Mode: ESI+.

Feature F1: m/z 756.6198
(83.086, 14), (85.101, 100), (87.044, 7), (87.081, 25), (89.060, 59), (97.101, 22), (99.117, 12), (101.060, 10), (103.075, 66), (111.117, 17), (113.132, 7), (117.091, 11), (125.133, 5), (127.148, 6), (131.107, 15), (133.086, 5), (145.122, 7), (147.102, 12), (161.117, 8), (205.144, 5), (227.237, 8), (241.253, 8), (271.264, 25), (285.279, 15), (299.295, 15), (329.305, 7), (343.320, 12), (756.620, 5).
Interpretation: Tentatively CCCCCCCCCCCCCCOCC(C)OCC(C)OCC(C)OCC(C)OCC(C)OCC(C)OCCOCCOCCOCCO or a related isomer (C40H82O11, [M+NH4]+). Confidence 0.52. tR 6.2 min.
Annotated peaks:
  83.086 C6H11+
  85.101 C6H13+
  87.044 C4H7O2+
  87.081 C5H11O+
  97.101 C7H13+
  99.117 C7H15+
  101.060 C5H9O2+
  103.075 C5H11O2+
  111.117 C8H15+
  113.132 C8H17+
  117.091 C6H13O2+
  125.133 C9H17+
  127.148 C9H19+
  131.107 C7H15O2+
  145.122 C8H17O2+
  147.102 C7H15O3+
  161.117 C8H17O3+
  205.144 C10H21O4+
  227.237 C15H31O+
  241.253 C16H33O+
  271.264 C17H35O2+
  285.279 C18H37O2+
  299.295 C19H39O2+
  329.305 C20H41O3+
  343.320 C21H43O3+
  756.620 C40H86NO11+ (precursor)
Possible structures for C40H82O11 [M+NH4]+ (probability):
  0.18 CCCCCCCCCCCCCCOCC(C)OCC(C)OCC(C)OCC(C)OCC(C)OCC(C)OCCOCCOCCOCCO
  0.82 not listed

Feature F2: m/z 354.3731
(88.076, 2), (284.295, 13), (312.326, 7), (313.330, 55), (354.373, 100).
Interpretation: Tentative composition C23H48NO+. tR 6.3 min.

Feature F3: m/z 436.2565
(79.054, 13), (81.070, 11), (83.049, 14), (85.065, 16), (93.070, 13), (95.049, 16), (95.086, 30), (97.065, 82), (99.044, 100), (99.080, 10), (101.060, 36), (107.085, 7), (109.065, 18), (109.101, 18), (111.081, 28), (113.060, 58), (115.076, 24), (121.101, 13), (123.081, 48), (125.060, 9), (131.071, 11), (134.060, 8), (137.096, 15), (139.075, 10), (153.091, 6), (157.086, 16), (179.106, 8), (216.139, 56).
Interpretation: Tentative composition C20H38NO9+. Confidence 0.87. tR 6.3 min.
Annotated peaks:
  79.054 C6H7+
  81.070 C6H9+
  83.049 C5H7O+
  85.065 C5H9O+
  93.070 C7H9+
  95.049 C6H7O+
  95.086 C7H11+
  97.065 C6H9O+
  99.044 C5H7O2+
  99.080 C6H11O+
  101.060 C5H9O2+
  107.085 C8H11+
  109.065 C7H9O+
  109.101 C8H13+
  111.081 C7H11O+
  113.060 C6H9O2+
  115.076 C6H11O2+
  121.101 C9H13+
  125.060 C7H9O2+
  131.071 C6H11O3+
  137.096 C9H13O+
  139.075 C8H11O2+
  153.091 C9H13O2+
  157.086 C8H13O3+
  179.106 C11H15O2+
  216.139 C14H18NO+

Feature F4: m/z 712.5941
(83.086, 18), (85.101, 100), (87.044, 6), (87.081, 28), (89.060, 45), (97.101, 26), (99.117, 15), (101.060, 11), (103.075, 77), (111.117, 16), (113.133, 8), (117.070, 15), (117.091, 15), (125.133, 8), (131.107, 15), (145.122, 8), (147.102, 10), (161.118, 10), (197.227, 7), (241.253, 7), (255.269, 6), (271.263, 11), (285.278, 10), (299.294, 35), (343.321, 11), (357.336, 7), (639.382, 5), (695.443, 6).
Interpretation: Tentative composition C38H82NO10+. Confidence 0.75. tR 6.3 min.
Annotated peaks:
  83.086 C6H11+
  85.101 C6H13+
  87.044 C4H7O2+
  87.081 C5H11O+
  97.101 C7H13+
  99.117 C7H15+
  101.060 C5H9O2+
  103.075 C5H11O2+
  111.117 C8H15+
  113.133 C8H17+
  117.070 C9H9+
  117.091 C6H13O2+
  125.133 C9H17+
  131.107 C7H15O2+
  145.122 C8H17O2+
  147.102 C7H15O3+
  161.118 C8H17O3+
  197.227 C14H29+
  241.253 C16H33O+
  255.269 C17H35O+
  271.263 C17H35O2+
  285.278 C18H37O2+
  299.294 C19H39O2+
  343.321 C21H43O3+
  357.336 C22H45O3+
Possible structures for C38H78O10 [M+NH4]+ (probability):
  0.17 CCCCCCCCCCCCCCOCC(C)OCC(C)OCC(C)OCC(C)OCC(C)OCC(C)OCCOCCOCCO
  0.83 not listed

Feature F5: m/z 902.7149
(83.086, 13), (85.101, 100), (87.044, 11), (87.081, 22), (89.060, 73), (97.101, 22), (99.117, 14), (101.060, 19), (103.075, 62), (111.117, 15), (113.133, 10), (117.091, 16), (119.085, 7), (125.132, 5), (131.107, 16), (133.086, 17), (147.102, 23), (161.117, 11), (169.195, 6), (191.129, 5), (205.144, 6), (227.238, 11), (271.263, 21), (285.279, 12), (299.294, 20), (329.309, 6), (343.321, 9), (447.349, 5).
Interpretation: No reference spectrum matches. No formula scored well. By mass alone: 169.195 C12H25+, 161.117 C8H17O3+, 133.086 C6H13O3+, 119.085 C9H11+, 113.133 C8H17+, 111.117 C8H15+, 103.075 C5H11O2+, 101.060 C5H9O2+, 99.117 C7H15+, 97.101 C7H13+, 89.060 C4H9O2+, 87.081 C5H11O+, 87.044 C4H7O2+, 85.101 C6H13+, 83.086 C6H11+. tR 6.3 min.

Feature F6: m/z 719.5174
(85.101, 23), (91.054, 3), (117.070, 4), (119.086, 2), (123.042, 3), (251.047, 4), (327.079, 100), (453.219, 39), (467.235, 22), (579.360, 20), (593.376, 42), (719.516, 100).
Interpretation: C46H72O4P+; most likely C46H71O4P as [M+H]+. No structure assigned. Confidence 0.72. tR 6.3 min.
Annotated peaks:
  85.101 C6H13+
  251.047 C12H12O4P+
  327.079 C18H16O4P+
  453.219 C27H34O4P+
  467.235 C28H36O4P+
  579.360 C36H52O4P+
  593.376 C37H54O4P+
  719.516 C46H72O4P+ (precursor)

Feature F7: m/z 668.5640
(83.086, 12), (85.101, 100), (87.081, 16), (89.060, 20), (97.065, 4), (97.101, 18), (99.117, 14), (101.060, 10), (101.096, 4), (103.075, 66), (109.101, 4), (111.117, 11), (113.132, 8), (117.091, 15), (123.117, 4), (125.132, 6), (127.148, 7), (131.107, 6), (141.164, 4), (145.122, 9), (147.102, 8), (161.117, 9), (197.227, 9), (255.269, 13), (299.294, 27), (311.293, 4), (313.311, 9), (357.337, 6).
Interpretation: C36H78NO9+; most likely C36H74O9 as [M+NH4]+. No structure assigned. Confidence 0.75. tR 6.4 min.
Annotated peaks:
  83.086 C6H11+
  85.101 C6H13+
  87.081 C5H11O+
  97.101 C7H13+
  99.117 C7H15+
  101.060 C5H9O2+
  101.096 C6H13O+
  103.075 C5H11O2+
  109.101 C8H13+
  111.117 C8H15+
  113.132 C8H17+
  117.091 C6H13O2+
  125.132 C9H17+
  127.148 C9H19+
  131.107 C7H15O2+
  141.164 C10H21+
  145.122 C8H17O2+
  147.102 C7H15O3+
  161.117 C8H17O3+
  197.227 C14H29+
  255.269 C17H35O+
  299.294 C19H39O2+
  311.293 C20H39O2+
  313.311 C20H41O2+
  357.337 C22H45O3+
Possible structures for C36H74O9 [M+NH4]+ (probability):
  0.27 CCCCCCCCCCCCCCOCC(C)OCC(C)OCC(C)OCC(C)OCC(C)OCC(C)OCCOCCO
  0.05 CCCCCCCCCCCCCCCOCC(C)OCC(C)OCC(C)OCC(C)OCC(C)OCCOCCOCCO
  0.68 not listed

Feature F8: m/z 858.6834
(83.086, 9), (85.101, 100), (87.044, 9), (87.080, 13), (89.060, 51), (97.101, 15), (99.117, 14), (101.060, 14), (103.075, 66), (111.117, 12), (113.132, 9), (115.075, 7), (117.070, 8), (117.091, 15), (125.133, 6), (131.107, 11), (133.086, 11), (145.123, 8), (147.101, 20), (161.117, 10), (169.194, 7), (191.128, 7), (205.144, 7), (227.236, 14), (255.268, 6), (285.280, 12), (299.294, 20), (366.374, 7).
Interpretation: C45H96NO13+; most likely C45H92O13 as [M+NH4]+. No structure assigned. Confidence 0.87. tR 6.4 min.
Annotated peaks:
  83.086 C6H11+
  85.101 C6H13+
  87.044 C4H7O2+
  87.080 C5H11O+
  97.101 C7H13+
  99.117 C7H15+
  101.060 C5H9O2+
  103.075 C5H11O2+
  111.117 C8H15+
  113.132 C8H17+
  115.075 C6H11O2+
  117.070 C9H9+
  117.091 C6H13O2+
  125.133 C9H17+
  131.107 C7H15O2+
  145.123 C8H17O2+
  147.101 C7H15O3+
  161.117 C8H17O3+
  169.194 C12H25+
  191.128 C9H19O4+
  205.144 C10H21O4+
  227.236 C15H31O+
  255.268 C17H35O+
  285.280 C18H37O2+
  299.294 C19H39O2+
  366.374 C24H48NO+

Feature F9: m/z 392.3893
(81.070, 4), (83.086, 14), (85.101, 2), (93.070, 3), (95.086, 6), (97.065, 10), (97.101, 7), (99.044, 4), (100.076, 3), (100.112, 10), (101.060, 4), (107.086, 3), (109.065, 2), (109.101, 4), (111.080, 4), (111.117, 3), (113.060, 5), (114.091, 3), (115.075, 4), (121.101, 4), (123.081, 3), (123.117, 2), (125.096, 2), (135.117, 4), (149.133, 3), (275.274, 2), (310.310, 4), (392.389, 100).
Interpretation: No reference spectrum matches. Candidate ion formulas, none certain: C26H50NO+ 0.52. Top candidate: [M+H]+ of C26H49NO. Assuming C26H50NO+: assigned ions: 310.310 C20H40NO+, 275.274 C20H35+, 149.133 C11H17+, 135.117 C10H15+, 125.096 C8H13O+, 123.117 C9H15+, 121.101 C9H13+, 114.091 C6H12NO+, 111.117 C8H15+, 111.080 C7H11O+, 109.101 C8H13+, 109.065 C7H9O+, 107.086 C8H11+, 100.112 C6H14N+, 100.076 C5H10NO+, 97.101 C7H13+, 97.065 C6H9O+, 95.086 C7H11+, 93.070 C7H9+, 85.101 C6H13+, 83.086 C6H11+, 81.070 C6H9+. tR 6.4 min.

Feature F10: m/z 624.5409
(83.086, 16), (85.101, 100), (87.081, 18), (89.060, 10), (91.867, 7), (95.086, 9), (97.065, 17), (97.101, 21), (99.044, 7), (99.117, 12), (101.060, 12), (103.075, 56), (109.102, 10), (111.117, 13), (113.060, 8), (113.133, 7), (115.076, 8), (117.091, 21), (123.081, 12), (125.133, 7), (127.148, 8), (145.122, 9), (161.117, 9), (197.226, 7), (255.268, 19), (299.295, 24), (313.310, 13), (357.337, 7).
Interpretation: Tentatively CCCCCCCCCCCCCCCOCC(C)OCC(C)OCC(C)OCC(C)OCC(C)OCCOCCO or a related isomer (C34H70O8, [M+NH4]+). Confidence 0.51. tR 6.4 min.
Annotated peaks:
  83.086 C6H11+
  85.101 C6H13+
  87.081 C5H11O+
  95.086 C7H11+
  97.065 C6H9O+
  97.101 C7H13+
  99.044 C5H7O2+
  99.117 C7H15+
  101.060 C5H9O2+
  103.075 C5H11O2+
  109.102 C8H13+
  111.117 C8H15+
  113.060 C6H9O2+
  113.133 C8H17+
  115.076 C6H11O2+
  117.091 C6H13O2+
  125.133 C9H17+
  127.148 C9H19+
  145.122 C8H17O2+
  161.117 C8H17O3+
  197.226 C14H29+
  255.268 C17H35O+
  299.295 C19H39O2+
  313.310 C20H41O2+

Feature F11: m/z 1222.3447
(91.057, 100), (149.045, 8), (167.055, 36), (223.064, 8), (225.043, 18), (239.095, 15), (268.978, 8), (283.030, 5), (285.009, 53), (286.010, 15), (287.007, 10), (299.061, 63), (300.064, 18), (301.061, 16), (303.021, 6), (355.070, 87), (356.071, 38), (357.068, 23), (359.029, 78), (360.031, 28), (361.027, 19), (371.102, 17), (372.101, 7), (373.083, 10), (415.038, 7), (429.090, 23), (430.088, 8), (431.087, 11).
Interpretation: Likely siloxane background ion. Confidence 0.95. tR 6.4 min.

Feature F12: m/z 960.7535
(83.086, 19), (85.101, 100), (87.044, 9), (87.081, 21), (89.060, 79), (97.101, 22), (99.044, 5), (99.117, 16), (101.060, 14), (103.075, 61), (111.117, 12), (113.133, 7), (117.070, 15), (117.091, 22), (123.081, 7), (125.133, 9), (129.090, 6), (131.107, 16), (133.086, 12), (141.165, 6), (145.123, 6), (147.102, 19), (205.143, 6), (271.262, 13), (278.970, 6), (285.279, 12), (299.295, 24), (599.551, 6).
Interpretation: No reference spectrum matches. No formula scored well. By mass alone: 145.123 C8H17O2+, 133.086 C6H13O3+, 125.133 C9H17+, 117.070 C9H9+, 113.133 C8H17+, 111.117 C8H15+, 101.060 C5H9O2+, 99.117 C7H15+, 99.044 C5H7O2+, 97.101 C7H13+, 89.060 C4H9O2+, 87.081 C5H11O+, 87.044 C4H7O2+, 85.101 C6H13+, 83.086 C6H11+. tR 6.4 min.

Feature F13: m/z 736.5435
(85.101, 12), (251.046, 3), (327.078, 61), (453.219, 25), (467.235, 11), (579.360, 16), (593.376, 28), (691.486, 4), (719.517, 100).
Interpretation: Tentative composition C46H75NO4P+. Another ion of the same compound would help confirm this. Confidence 0.65. tR 6.5 min.
Annotated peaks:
  85.101 C6H13+
  327.078 C18H16O4P+
  453.219 C27H34O4P+
  467.235 C28H36O4P+
  579.360 C36H52O4P+
  593.376 C37H54O4P+
  719.517 C46H72O4P+ (loss of NH3)

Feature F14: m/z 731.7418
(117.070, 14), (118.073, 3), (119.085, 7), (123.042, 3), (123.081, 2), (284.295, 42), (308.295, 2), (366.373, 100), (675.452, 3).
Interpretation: The ion at 366.373 would be the monomer if this is a proton-bound dimer. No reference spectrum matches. Candidate ion formulas, none certain: C48H95N2O2+ 0.14. By mass alone: 119.085 C9H11+, 117.070 C9H9+. tR 6.5 min.

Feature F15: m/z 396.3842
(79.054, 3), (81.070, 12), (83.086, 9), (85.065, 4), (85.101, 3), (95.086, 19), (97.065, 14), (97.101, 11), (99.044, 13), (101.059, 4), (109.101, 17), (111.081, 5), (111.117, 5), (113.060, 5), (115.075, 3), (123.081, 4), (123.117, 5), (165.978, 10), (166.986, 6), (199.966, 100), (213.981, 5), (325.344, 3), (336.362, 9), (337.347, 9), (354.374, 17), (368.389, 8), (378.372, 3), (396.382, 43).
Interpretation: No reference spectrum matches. No formula scored well. Precursor loses C2H2O to 354.374. By mass alone: 111.117 C8H15+, 111.081 C7H11O+, 109.101 C8H13+, 99.044 C5H7O2+, 97.101 C7H13+, 95.086 C7H11+, 83.086 C6H11+, 81.070 C6H9+. tR 6.5 min.

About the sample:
Organism: Marinobacter
MS platform: Q Exactive
Preparation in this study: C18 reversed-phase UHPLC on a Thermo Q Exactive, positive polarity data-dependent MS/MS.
Treatment: iron 3 mM
Project: Bacterial inhibitory zone exp 20190118
Tags: bacteria
